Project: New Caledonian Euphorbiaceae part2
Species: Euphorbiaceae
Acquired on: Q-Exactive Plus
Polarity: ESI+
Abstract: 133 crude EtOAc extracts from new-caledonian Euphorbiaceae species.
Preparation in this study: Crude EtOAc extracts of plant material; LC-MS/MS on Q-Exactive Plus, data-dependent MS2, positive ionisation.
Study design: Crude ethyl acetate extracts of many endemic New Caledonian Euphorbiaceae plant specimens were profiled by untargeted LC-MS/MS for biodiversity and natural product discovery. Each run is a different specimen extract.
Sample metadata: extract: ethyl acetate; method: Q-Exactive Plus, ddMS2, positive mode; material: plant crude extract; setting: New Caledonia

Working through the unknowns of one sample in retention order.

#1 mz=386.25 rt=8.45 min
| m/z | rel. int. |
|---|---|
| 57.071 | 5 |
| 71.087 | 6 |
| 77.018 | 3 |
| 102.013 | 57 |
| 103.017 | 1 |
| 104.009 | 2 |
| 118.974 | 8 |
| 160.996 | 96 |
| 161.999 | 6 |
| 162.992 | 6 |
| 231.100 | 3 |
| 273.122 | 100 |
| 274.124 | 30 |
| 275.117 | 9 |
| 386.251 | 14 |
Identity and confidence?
Ion C19H37N4S2+, likely [M+H]+ of C19H36N4S2; structure open. The selected precursor is its M+1 isotope peak.

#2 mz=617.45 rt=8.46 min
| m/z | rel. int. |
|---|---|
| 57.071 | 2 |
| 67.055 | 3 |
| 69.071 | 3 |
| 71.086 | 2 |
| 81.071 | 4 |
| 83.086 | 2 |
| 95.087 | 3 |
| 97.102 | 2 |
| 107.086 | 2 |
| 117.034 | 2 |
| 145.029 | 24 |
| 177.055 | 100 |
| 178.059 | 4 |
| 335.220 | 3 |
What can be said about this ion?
Not annotated.

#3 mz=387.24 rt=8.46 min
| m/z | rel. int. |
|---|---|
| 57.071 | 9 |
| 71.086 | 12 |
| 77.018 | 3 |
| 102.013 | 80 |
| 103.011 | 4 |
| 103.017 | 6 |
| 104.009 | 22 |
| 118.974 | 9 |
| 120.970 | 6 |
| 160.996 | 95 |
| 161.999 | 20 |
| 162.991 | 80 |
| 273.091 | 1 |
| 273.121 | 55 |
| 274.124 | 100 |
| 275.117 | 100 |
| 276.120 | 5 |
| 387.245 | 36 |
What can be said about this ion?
Small ions: 71.086 C5H11+, 57.071 C4H9+.

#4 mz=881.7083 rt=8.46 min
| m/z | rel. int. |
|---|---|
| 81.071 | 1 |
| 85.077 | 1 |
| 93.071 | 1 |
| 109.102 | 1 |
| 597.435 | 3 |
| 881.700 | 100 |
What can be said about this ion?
Small ions: 109.102 C8H13+, 93.071 C7H9+, 85.077 C4H9N2+, 81.071 C6H9+.

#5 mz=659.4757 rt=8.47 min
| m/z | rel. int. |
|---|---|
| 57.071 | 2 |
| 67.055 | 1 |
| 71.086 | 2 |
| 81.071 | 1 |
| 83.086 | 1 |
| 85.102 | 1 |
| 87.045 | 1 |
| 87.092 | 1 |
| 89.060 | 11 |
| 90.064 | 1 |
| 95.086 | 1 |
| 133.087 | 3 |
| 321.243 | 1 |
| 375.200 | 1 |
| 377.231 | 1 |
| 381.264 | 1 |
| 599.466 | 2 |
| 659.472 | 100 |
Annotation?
Small ions: 133.087 C6H13O3+, 95.086 C7H11+, 89.060 C4H9O2+, 87.092 C4H11N2+, 87.045 C4H7O2+, 85.102 C6H13+, 83.086 C6H11+, 81.071 C6H9+, 71.086 C5H11+, 67.055 C5H7+, 57.071 C4H9+.

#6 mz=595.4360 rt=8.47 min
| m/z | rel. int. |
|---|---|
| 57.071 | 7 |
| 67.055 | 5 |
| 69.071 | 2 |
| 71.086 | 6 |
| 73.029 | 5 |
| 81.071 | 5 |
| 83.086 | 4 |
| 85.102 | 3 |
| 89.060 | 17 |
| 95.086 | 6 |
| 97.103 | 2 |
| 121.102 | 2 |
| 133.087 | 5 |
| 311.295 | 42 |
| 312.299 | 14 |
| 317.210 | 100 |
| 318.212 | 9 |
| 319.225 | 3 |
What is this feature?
Small ions: 95.086 C7H11+, 89.060 C4H9O2+, 81.071 C6H9+, 73.029 C3H5O2+, 71.086 C5H11+, 67.055 C5H7+, 57.071 C4H9+.

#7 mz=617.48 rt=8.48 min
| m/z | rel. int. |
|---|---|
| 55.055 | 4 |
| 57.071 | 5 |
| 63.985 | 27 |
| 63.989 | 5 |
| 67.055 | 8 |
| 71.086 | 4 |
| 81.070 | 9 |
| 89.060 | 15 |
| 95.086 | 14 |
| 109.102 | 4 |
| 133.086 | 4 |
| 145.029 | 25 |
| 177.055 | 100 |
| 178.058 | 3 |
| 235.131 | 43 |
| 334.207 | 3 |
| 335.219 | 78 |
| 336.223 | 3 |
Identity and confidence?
Small ions: 95.086 C7H11+, 89.060 C4H9O2+, 81.070 C6H9+, 67.055 C5H7+.

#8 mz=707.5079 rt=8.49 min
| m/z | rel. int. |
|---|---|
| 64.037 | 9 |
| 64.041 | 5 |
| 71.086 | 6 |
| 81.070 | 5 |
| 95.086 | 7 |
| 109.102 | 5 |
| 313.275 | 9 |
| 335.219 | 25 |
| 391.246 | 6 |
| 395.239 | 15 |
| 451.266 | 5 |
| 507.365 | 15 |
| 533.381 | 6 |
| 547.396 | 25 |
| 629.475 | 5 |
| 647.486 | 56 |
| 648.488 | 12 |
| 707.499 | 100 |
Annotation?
Small ions: 109.102 C8H13+, 95.086 C7H11+, 81.070 C6H9+, 71.086 C5H11+.

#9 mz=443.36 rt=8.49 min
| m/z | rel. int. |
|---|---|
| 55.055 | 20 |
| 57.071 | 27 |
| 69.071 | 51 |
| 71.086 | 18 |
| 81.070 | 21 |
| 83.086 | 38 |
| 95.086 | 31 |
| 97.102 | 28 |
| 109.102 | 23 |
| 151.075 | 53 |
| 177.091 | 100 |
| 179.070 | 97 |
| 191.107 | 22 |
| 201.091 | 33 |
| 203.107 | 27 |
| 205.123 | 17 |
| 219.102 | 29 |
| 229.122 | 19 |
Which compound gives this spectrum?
Small ions: 109.102 C8H13+, 97.102 C7H13+, 95.086 C7H11+, 83.086 C6H11+, 81.070 C6H9+, 71.086 C5H11+, 69.071 C5H9+, 57.071 C4H9+, 55.055 C4H7+.

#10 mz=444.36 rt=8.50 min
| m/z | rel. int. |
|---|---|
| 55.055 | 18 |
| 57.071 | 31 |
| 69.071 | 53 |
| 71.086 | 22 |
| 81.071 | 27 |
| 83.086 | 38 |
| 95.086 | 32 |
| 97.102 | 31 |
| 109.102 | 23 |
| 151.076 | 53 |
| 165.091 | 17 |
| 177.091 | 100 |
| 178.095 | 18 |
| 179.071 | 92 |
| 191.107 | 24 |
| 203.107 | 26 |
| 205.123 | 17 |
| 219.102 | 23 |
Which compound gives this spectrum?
Small ions: 109.102 C8H13+, 97.102 C7H13+, 95.086 C7H11+, 83.086 C6H11+, 81.071 C6H9+, 71.086 C5H11+, 69.071 C5H9+, 57.071 C4H9+, 55.055 C4H7+.

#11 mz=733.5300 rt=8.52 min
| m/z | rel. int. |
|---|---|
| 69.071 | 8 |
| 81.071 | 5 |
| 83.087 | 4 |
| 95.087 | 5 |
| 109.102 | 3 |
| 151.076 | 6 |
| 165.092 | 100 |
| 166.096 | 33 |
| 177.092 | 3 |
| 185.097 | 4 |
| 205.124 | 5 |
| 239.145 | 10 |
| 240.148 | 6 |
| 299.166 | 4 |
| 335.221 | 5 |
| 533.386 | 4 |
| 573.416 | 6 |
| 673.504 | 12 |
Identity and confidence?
Small ions: 165.092 C10H13O2+, 81.071 C6H9+, 69.071 C5H9+.

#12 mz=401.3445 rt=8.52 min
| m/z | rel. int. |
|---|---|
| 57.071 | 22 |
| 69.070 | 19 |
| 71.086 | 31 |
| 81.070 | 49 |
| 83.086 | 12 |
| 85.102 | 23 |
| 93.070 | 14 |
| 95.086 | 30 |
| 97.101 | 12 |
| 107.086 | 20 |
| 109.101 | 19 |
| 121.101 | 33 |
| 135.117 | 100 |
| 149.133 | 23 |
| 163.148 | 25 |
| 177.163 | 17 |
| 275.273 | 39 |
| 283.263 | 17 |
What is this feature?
Small ions: 163.148 C12H19+, 149.133 C11H17+, 135.117 C10H15+, 109.101 C8H13+, 107.086 C8H11+, 97.101 C7H13+, 95.086 C7H11+, 93.070 C7H9+, 85.102 C6H13+, 83.086 C6H11+, 81.070 C6H9+, 71.086 C5H11+, 69.070 C5H9+, 57.071 C4H9+.

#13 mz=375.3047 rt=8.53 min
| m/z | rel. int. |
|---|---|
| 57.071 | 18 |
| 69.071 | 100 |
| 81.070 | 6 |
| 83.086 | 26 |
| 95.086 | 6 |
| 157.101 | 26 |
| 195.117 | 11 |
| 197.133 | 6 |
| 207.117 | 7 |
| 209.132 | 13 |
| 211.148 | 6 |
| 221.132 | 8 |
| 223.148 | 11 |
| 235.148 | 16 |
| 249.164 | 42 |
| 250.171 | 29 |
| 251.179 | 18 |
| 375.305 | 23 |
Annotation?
Small ions: 157.101 C12H13+, 95.086 C7H11+, 83.086 C6H11+, 81.070 C6H9+, 69.071 C5H9+, 57.071 C4H9+.

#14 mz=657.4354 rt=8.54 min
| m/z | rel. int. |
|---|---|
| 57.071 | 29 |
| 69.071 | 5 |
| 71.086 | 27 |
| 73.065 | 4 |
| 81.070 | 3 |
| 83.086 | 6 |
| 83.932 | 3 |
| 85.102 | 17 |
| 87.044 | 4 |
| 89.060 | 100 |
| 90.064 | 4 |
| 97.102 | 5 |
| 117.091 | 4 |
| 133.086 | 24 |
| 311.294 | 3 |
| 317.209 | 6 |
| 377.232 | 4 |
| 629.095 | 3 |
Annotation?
Small ions: 97.102 C7H13+, 89.060 C4H9O2+, 85.102 C6H13+, 83.086 C6H11+, 71.086 C5H11+, 57.071 C4H9+.

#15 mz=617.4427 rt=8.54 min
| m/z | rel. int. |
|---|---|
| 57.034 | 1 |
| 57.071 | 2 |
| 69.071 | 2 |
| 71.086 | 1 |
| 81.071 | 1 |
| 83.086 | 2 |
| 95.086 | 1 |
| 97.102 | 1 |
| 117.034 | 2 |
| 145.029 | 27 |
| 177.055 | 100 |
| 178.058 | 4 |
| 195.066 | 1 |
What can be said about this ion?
Unassigned.

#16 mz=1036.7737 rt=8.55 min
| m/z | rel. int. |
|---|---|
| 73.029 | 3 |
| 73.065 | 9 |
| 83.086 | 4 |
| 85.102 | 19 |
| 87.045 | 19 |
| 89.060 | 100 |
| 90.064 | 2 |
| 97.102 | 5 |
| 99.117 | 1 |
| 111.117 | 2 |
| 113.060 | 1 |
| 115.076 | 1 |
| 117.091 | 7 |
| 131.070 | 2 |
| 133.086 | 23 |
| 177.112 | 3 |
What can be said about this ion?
Small ions: 89.060 C4H9O2+, 87.045 C4H7O2+, 85.102 C6H13+, 73.065 C4H9O+.

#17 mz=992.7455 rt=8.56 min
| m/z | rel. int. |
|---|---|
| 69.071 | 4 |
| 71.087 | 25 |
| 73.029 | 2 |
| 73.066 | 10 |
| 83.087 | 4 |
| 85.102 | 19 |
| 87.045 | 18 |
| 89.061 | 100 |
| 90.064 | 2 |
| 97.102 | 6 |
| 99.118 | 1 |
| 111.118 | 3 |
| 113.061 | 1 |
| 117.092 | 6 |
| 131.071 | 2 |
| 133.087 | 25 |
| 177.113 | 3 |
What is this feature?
Small ions: 133.087 C6H13O3+, 117.092 C6H13O2+, 97.102 C7H13+, 89.061 C4H9O2+, 87.045 C4H7O2+, 85.102 C6H13+, 73.066 C4H9O+, 71.087 C5H11+.

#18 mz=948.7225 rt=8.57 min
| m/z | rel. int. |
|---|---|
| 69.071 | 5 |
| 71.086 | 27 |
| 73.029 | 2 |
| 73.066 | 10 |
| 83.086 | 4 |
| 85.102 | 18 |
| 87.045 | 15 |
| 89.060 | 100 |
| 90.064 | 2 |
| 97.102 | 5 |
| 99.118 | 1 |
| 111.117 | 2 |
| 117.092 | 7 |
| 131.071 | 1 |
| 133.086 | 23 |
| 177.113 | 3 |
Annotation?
Small ions: 97.102 C7H13+, 89.060 C4H9O2+, 87.045 C4H7O2+, 85.102 C6H13+, 73.066 C4H9O+, 71.086 C5H11+.

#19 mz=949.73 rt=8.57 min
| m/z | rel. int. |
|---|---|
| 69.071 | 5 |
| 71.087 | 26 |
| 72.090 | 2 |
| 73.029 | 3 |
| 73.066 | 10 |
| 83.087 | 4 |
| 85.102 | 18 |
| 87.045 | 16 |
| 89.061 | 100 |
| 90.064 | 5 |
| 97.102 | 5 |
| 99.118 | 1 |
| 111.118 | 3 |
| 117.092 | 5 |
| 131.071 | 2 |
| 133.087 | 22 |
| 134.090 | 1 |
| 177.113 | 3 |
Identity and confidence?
Ion C48H102NO16+, likely [M+NH4]+ of C48H98O16; structure open. The selected precursor is its M+1 isotope peak.

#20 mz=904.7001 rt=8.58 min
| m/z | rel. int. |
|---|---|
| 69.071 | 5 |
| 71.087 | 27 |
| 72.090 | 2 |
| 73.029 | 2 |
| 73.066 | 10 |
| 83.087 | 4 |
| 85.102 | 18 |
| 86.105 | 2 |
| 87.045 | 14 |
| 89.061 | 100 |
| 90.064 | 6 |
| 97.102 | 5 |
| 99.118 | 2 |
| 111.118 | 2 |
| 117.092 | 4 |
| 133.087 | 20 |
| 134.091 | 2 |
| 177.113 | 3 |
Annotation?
Small ions: 133.087 C6H13O3+, 97.102 C7H13+, 89.061 C4H9O2+, 87.045 C4H7O2+, 85.102 C6H13+, 73.066 C4H9O+, 71.087 C5H11+.

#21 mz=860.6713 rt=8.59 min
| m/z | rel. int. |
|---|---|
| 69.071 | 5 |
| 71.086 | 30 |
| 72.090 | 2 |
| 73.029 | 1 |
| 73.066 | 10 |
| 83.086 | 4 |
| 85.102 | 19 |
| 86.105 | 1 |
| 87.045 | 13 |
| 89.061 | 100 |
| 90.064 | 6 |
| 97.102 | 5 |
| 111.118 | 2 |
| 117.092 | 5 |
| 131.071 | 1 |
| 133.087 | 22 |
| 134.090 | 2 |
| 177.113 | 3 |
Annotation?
Small ions: 133.087 C6H13O3+, 89.061 C4H9O2+, 87.045 C4H7O2+, 85.102 C6H13+, 73.066 C4H9O+, 71.086 C5H11+, 69.071 C5H9+.

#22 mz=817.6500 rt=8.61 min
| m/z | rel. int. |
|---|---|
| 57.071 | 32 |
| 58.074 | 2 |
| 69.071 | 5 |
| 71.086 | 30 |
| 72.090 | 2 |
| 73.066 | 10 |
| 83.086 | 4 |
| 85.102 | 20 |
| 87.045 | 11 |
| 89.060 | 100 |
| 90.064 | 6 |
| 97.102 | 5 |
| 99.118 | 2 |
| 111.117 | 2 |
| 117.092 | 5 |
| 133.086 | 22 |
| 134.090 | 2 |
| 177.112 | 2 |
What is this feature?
Ion formula probably C42H90NO13+. The selected precursor is its M+1 isotope peak.

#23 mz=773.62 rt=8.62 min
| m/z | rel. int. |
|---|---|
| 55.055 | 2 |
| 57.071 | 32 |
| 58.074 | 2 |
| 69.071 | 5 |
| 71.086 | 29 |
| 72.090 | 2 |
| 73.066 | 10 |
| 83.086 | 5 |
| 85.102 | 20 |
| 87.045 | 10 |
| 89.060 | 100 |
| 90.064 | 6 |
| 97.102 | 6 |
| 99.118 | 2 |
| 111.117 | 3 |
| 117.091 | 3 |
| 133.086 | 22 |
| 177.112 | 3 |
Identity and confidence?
Ion C40H86NO12+, likely [M+NH4]+ of C40H82O12; structure open. The selected precursor is its M+1 isotope peak.

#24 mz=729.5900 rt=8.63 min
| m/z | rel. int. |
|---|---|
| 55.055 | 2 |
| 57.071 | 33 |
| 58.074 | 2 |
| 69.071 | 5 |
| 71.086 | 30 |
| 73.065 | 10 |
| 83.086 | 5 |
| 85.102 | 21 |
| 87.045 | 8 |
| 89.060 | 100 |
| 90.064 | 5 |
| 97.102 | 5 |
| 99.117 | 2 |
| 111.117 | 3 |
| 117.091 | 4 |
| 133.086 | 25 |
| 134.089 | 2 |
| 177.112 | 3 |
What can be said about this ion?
Tentatively CCCCCCCCCCCCCCCCCCOCCOCCOCCOCCOCCOCCOCCOCCOCCOCCO or a related isomer (C38H78O11, [M+NH4]+). Class: Organooxygen compounds. The selected precursor is its M+1 isotope peak.

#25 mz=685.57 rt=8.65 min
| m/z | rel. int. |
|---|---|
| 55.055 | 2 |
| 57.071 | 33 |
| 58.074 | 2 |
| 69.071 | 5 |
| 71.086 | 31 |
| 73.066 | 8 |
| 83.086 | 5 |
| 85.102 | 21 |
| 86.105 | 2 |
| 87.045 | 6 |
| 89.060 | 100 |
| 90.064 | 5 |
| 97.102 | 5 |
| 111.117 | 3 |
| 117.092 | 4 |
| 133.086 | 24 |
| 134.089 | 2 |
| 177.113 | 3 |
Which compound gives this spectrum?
Ion formula probably C36H78NO10+. The selected precursor is its M+1 isotope peak.
